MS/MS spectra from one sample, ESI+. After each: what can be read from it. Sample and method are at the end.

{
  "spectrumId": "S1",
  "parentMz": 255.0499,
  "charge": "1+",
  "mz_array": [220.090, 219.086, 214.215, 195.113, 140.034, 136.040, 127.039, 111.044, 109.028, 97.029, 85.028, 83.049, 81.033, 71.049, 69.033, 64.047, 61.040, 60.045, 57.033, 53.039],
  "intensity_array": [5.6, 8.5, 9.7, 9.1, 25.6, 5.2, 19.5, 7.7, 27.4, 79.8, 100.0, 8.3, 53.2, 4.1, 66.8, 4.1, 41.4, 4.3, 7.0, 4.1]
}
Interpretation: Ion formula probably C11H11O7+. Another ion of the same compound would help confirm this. tR 1.4 min.
Peak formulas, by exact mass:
- 127.039: C6H7O3+
- 111.044: C6H7O2+
- 109.028: C6H5O2+
- 97.029: C5H5O2+
- 85.028: C4H5O2+
- 83.049: C5H7O+
- 81.033: C5H5O+
- 71.049: C4H7O+
- 69.033: C4H5O+
- 57.033: C3H5O+
- 53.039: C4H5+

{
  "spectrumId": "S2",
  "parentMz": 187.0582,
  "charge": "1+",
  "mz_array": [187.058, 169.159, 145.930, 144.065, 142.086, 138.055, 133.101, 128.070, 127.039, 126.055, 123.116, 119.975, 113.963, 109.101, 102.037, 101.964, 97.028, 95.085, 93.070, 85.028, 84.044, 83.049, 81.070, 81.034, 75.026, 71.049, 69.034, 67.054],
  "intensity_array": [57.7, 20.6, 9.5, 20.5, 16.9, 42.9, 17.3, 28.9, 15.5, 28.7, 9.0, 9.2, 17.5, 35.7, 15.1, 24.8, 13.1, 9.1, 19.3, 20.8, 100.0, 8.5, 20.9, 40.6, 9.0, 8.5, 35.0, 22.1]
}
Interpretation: Ion formula probably C6H12NaO5+. The call may need more than this one scan. Much of the strong signal is not assigned to this ion. tR 1.4 min.

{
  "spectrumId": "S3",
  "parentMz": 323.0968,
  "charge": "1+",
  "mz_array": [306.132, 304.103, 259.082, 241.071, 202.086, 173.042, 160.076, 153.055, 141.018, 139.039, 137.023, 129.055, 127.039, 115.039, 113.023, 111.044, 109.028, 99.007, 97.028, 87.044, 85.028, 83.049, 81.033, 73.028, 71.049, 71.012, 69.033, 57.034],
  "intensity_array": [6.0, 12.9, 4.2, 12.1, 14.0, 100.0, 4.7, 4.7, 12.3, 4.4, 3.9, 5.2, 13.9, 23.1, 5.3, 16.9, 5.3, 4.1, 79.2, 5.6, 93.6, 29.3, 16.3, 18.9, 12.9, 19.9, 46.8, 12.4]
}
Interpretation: Ion formula C12H19O10+; adduct and structure open. tR 1.4 min.
Peak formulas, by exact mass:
- 259.082: C11H15O7+ loss of CH2O2 + H2O
- 241.071: C11H13O6+ loss of CH6O4
- 153.055: C8H9O3+
- 141.018: C6H5O4+
- 139.039: C7H7O3+
- 129.055: C6H9O3+
- 127.039: C6H7O3+
- 115.039: C5H7O3+
- 113.023: C5H5O3+
- 111.044: C6H7O2+
- 109.028: C6H5O2+
- 99.007: C4H3O3+
- 97.028: C5H5O2+
- 87.044: C4H7O2+
- 85.028: C4H5O2+
- 83.049: C5H7O+
- 81.033: C5H5O+
- 73.028: C3H5O2+
- 71.049: C4H7O+
- 71.012: C3H3O2+
- 69.033: C4H5O+
- 57.034: C3H5O+

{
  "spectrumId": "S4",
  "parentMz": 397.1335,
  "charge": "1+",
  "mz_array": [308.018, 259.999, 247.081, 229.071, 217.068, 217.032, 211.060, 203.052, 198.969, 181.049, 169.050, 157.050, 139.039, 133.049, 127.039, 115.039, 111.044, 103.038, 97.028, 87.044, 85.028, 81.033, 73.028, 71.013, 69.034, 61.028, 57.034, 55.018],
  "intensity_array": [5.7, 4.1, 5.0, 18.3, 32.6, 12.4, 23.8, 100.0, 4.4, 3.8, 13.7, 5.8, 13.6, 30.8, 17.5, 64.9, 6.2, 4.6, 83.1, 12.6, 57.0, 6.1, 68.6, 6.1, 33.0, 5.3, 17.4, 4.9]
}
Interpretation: Mass differences fit C12H20O10 to 73.028. Fragments with one fitting formula: 139.039 C7H7O3+, 127.039 C6H7O3+, 115.039 C5H7O3+, 87.044 C4H7O2+, 85.028 C4H5O2+, 73.028 C3H5O2+, 71.013 C3H3O2+, 61.028 C2H5O2+, 57.034 C3H5O+. tR 1.4 min.

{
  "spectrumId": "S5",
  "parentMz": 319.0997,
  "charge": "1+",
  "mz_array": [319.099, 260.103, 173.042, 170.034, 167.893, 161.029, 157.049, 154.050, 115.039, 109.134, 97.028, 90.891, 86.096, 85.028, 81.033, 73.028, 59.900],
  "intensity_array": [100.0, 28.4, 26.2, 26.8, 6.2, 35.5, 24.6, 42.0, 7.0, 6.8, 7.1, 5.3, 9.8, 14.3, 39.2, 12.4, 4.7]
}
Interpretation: Mass differences fit C6H10O4 to 173.042. Fragments with one fitting formula: 115.039 C5H7O3+, 86.096 C5H12N+, 85.028 C4H5O2+, 73.028 C3H5O2+. Possible markers: 86.096 (leucine or isoleucine immonium). tR 1.4 min.

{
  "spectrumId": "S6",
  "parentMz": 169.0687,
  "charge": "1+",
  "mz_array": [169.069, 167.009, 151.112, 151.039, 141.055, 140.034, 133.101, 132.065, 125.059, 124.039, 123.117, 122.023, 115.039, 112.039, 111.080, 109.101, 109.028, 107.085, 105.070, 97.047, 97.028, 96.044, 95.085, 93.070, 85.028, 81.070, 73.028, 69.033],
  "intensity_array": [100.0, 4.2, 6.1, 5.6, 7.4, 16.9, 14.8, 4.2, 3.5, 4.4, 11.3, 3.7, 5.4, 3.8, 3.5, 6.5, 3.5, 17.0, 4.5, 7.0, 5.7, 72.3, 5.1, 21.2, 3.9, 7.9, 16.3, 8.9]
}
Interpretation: Ion formula probably C8H10NO3+. The selected precursor is its M+1 isotope peak. tR 1.4 min.

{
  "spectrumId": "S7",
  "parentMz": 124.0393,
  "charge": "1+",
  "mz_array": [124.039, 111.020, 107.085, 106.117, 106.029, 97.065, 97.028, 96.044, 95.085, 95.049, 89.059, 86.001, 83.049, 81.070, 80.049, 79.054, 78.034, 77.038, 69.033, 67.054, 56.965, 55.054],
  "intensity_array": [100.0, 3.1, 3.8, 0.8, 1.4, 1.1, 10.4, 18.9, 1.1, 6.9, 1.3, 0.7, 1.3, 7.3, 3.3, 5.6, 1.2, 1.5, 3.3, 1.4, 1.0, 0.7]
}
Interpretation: [M+H]+ of C6H5NO2; best candidate, uncertain: nicotinic acid, O=C(O)c1cccnc1. tR 1.4 min.
Peak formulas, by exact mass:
- 124.039: C6H6NO2+ (precursor)
- 106.029: C6H4NO+ loss of H2O
- 97.028: C5H5O2+ loss of HCN
- 96.044: C5H6NO+ loss of CO
- 80.049: C5H6N+ loss of CO2
- 78.034: C5H4N+ loss of CH2O2
- 69.033: C4H5O+ loss of C2HNO
Chance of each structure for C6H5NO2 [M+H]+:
- nicotinic acid, O=C(O)c1cccnc1 (0.70)
- Isonicotinic acid, O=C(O)c1ccncc1 (0.07)
- none of these (0.23)

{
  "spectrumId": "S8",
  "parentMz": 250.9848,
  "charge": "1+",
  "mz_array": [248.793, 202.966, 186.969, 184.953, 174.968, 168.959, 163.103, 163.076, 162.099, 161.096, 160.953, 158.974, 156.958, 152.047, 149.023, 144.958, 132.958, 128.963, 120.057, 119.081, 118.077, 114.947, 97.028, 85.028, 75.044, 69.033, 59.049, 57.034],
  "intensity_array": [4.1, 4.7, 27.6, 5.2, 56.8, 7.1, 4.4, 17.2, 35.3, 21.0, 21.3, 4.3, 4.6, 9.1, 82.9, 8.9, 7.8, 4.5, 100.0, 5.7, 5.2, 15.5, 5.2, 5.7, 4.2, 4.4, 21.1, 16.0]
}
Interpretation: Mass differences fit CH2O2 + H2O to 186.969. Fragments with one fitting formula: 85.028 C4H5O2+, 57.034 C3H5O+. tR 1.4 min.

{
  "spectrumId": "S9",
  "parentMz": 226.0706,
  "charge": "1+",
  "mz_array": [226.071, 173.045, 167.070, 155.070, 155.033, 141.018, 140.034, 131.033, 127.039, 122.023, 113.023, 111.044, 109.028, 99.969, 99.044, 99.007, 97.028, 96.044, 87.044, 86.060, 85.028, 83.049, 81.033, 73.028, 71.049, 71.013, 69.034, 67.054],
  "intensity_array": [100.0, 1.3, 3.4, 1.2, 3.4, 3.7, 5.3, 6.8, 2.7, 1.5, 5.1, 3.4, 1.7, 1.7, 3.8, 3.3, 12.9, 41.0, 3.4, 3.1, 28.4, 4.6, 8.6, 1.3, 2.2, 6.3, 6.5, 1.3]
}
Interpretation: Ion formula C10H12NO5+; adduct and structure open. This scan alone may not settle the call. tR 1.5 min.
Peak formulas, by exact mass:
- 226.071: C10H12NO5+ (precursor)
- 167.070: C9H11O3+ loss of CHNO2
- 155.033: C7H7O4+ loss of C3H5NO
- 141.018: C6H5O4+ loss of C4H7NO
- 140.034: C6H6NO3+ loss of C4H6O2
- 131.033: C5H7O4+ loss of C5H5NO
- 127.039: C6H7O3+ loss of C4H5NO2
- 113.023: C5H5O3+
- 111.044: C6H7O2+
- 109.028: C6H5O2+
- 99.044: C5H7O2+
- 99.007: C4H3O3+
- 97.028: C5H5O2+
- 96.044: C5H6NO+
- 87.044: C4H7O2+
- 86.060: C4H8NO+
- 85.028: C4H5O2+
- 83.049: C5H7O+
- 81.033: C5H5O+
- 71.049: C4H7O+
- 71.013: C3H3O2+
- 69.034: C4H5O+

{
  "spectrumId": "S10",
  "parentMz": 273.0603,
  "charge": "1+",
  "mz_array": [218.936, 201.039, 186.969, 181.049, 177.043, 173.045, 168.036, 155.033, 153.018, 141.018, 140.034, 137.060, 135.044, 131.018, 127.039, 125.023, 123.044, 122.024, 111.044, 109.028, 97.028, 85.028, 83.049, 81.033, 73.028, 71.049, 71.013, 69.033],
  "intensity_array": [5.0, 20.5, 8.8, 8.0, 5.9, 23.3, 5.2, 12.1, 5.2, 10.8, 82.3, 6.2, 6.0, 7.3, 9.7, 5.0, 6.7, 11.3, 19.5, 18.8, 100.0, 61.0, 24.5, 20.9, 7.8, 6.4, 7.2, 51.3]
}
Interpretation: Ion formula probably C11H13O8+. tR 1.5 min.
Peak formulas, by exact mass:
- 201.039: C8H9O6+ loss of C3H4O2
- 181.049: C9H9O4+ loss of C2H4O4
- 173.045: C7H9O5+
- 155.033: C7H7O4+
- 153.018: C7H5O4+
- 141.018: C6H5O4+
- 137.060: C8H9O2+
- 135.044: C8H7O2+
- 127.039: C6H7O3+
- 125.023: C6H5O3+
- 123.044: C7H7O2+
- 111.044: C6H7O2+
- 109.028: C6H5O2+
- 97.028: C5H5O2+
- 85.028: C4H5O2+
- 83.049: C5H7O+
- 81.033: C5H5O+
- 73.028: C3H5O2+
- 71.049: C4H7O+
- 71.013: C3H3O2+
- 69.033: C4H5O+

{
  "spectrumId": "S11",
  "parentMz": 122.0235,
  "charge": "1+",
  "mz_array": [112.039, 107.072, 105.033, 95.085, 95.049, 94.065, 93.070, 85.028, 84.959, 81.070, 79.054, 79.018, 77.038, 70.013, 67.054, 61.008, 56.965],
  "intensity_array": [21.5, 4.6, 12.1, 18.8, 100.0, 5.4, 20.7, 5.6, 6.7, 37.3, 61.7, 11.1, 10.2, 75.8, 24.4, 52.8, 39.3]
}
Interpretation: Ion formula C6H4NO2+; adduct and structure open. May be an in-source fragment. Much of the strong signal is not assigned to this ion. tR 1.5 min.

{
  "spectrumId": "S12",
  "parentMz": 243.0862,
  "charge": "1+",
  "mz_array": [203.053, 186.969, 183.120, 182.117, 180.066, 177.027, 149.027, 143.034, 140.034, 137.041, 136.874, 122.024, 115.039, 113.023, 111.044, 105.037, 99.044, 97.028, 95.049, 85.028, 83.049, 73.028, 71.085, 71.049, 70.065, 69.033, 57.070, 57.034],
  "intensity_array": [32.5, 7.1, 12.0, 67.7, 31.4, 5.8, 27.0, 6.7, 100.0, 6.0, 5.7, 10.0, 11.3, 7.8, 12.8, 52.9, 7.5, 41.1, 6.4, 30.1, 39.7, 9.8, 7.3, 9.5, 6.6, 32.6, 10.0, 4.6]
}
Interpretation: Ion formula probably C11H15O6+. Much of the strong signal is not assigned to this ion. tR 1.5 min.

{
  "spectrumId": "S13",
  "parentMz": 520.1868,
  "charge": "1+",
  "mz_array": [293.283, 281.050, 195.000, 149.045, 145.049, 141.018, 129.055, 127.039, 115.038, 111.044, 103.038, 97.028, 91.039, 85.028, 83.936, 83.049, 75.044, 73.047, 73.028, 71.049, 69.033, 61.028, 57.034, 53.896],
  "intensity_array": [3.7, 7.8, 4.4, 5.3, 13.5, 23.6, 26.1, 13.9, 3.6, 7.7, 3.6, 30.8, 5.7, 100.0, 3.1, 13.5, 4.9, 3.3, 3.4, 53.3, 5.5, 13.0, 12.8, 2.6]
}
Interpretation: Tentatively beta-Fabatriose, CC1OC(OC2C(OC3C(O)OC(C(=O)O)C(O)C3O)OC(CO)C(O)C2O)C(O)C(O)C1O or a related isomer (C18H30O16, [M+NH4]+). tR 1.5 min.
Peak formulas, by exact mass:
- 281.050: C9H13O10+
- 149.045: C5H9O5+
- 145.049: C6H9O4+
- 141.018: C6H5O4+
- 129.055: C6H9O3+
- 127.039: C6H7O3+
- 111.044: C6H7O2+
- 97.028: C5H5O2+
- 91.039: C3H7O3+
- 85.028: C4H5O2+
- 83.049: C5H7O+
- 75.044: C3H7O2+
- 71.049: C4H7O+
- 69.033: C4H5O+
- 61.028: C2H5O2+
- 57.034: C3H5O+

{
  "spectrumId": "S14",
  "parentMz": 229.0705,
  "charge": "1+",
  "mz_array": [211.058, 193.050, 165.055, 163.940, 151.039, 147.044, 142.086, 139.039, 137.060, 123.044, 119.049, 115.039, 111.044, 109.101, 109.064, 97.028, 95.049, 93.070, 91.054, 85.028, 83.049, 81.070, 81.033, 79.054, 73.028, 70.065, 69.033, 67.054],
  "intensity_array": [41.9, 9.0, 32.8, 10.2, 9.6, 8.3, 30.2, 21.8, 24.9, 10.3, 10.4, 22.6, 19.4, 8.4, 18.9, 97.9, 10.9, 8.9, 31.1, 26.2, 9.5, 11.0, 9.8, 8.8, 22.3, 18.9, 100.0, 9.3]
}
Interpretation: Mass differences fit CH2O2 + H2O to 165.055, C5H8O4 to 97.028. Fragments with one fitting formula: 115.039 C5H7O3+, 93.070 C7H9+, 91.054 C7H7+, 85.028 C4H5O2+, 81.070 C6H9+, 79.054 C6H7+, 73.028 C3H5O2+, 70.065 C4H8N+, 67.054 C5H7+. Possible markers: 91.054 (benzyl or tropylium), 70.065 (proline immonium). tR 1.5 min.

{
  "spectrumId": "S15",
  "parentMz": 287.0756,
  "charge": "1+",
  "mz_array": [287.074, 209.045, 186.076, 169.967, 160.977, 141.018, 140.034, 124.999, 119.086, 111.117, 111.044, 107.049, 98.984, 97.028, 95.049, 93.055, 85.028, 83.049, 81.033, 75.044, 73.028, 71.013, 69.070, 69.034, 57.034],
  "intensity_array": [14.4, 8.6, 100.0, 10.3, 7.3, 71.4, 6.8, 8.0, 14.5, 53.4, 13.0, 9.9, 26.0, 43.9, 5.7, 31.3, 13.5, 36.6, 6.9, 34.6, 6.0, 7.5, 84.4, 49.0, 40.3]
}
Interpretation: Mass differences fit C6H10O4 to 141.018, C6H8O6 to 111.044. Fragments with one fitting formula: 140.034 C6H6NO3+, 119.086 C9H11+, 93.055 C3H9O3+, 85.028 C4H5O2+, 75.044 C3H7O2+, 73.028 C3H5O2+, 71.013 C3H3O2+, 69.070 C5H9+, 57.034 C3H5O+. tR 1.5 min.

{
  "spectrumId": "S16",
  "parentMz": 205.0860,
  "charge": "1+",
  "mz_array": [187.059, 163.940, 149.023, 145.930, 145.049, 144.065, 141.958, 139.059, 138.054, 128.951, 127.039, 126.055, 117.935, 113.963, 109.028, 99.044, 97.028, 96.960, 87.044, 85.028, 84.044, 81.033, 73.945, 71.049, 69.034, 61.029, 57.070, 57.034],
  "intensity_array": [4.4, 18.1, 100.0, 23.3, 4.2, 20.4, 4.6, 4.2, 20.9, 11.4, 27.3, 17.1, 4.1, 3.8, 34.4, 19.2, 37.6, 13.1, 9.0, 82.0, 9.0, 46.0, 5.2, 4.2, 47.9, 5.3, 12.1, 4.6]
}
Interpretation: Ion formula probably C12H13O3+. tR 1.5 min.
Peak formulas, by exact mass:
- 149.023: C8H5O3+ loss of C4H8
- 127.039: C6H7O3+ loss of C6H6
- 109.028: C6H5O2+ loss of C6H8O
- 99.044: C5H7O2+
- 97.028: C5H5O2+
- 87.044: C4H7O2+
- 85.028: C4H5O2+
- 81.033: C5H5O+
- 71.049: C4H7O+
- 69.034: C4H5O+
- 61.029: C2H5O2+
- 57.070: C4H9+
- 57.034: C3H5O+

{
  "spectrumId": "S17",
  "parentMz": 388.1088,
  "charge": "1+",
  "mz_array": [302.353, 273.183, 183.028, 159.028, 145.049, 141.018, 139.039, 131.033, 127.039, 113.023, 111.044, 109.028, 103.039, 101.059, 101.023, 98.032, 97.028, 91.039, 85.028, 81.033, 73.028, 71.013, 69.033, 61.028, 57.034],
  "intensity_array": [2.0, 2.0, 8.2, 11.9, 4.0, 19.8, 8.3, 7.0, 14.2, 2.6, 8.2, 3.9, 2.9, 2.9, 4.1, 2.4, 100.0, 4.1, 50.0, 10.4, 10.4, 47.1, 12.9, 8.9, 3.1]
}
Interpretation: Tentatively Digalacturonate, O=C(O)C1OC(OC2C(C(=O)O)OC(O)C(O)C2O)C(O)C(O)C1O or a related isomer (C12H18O13, [M+NH4]+). tR 1.5 min.
Peak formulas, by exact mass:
- 183.028: C8H7O5+
- 159.028: C6H7O5+
- 145.049: C6H9O4+
- 141.018: C6H5O4+
- 139.039: C7H7O3+
- 131.033: C5H7O4+
- 127.039: C6H7O3+
- 111.044: C6H7O2+
- 101.023: C4H5O3+
- 97.028: C5H5O2+
- 91.039: C3H7O3+
- 85.028: C4H5O2+
- 81.033: C5H5O+
- 73.028: C3H5O2+
- 71.013: C3H3O2+
- 69.033: C4H5O+
- 61.028: C2H5O2+
Chance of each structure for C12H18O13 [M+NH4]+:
- O=CC(O)C(O)C(O)C(O)C(=O)OC(C=O)C(O)C(O)C(O)C(=O)O (0.23)
- Digalacturonate, O=C(O)C1OC(OC2C(C(=O)O)OC(O)C(O)C2O)C(O)C(O)C1O (0.17)
- none of these (0.60)

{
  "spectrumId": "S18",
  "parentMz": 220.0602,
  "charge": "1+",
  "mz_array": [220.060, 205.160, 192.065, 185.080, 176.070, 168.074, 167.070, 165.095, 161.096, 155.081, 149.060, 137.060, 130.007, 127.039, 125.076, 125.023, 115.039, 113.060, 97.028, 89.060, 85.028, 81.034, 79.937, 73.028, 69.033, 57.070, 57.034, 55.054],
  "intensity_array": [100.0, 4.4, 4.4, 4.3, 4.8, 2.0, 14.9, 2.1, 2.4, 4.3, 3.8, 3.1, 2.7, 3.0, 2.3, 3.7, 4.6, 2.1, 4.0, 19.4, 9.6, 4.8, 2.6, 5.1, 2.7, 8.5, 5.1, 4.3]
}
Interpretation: Ion formula probably C11H10NO4+. tR 1.5 min.

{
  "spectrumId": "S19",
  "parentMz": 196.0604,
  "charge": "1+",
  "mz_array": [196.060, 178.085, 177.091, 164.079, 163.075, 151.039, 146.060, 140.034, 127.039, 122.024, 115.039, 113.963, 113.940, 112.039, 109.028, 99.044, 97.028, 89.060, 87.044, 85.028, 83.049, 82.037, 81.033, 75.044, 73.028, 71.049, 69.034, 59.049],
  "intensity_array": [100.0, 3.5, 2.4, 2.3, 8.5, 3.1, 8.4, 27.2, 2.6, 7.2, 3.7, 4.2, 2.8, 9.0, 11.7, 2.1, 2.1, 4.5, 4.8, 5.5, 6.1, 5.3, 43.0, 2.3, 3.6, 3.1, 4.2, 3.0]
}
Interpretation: Likely formula C9H9NO4 ([M+H]+, ion C9H10NO4+). tR 1.5 min.
Peak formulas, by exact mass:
- 196.060: C9H10NO4+ (precursor)
- 151.039: C8H7O3+ loss of CH3NO
- 140.034: C6H6NO3+ loss of C3H4O
- 127.039: C6H7O3+ loss of C3H3NO
- 122.024: C6H4NO2+ loss of C3H6O2
- 115.039: C5H7O3+ loss of C4H3NO
- 112.039: C5H6NO2+ loss of C4H4O2
- 109.028: C6H5O2+ loss of C3H5NO2
- 99.044: C5H7O2+ loss of C4H3NO2
- 97.028: C5H5O2+ loss of C4H5NO2
- 87.044: C4H7O2+
- 85.028: C4H5O2+
- 83.049: C5H7O+
- 81.033: C5H5O+
- 75.044: C3H7O2+
- 73.028: C3H5O2+
- 71.049: C4H7O+
- 69.034: C4H5O+
- 59.049: C3H7O+

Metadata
Organisms in the study include: Aspergillaceae sp., Meruliaceae sp.
Acquired on: Q Exactive Plus
Preparation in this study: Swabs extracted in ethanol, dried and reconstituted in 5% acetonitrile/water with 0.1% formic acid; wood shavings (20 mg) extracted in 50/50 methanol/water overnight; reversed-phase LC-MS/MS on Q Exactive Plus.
Sample metadata: extract: 50/50 methanol/water; material: unwetted wood shavings
Study: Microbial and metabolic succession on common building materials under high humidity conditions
Tags: metabolomics, built environment, wood
Accession: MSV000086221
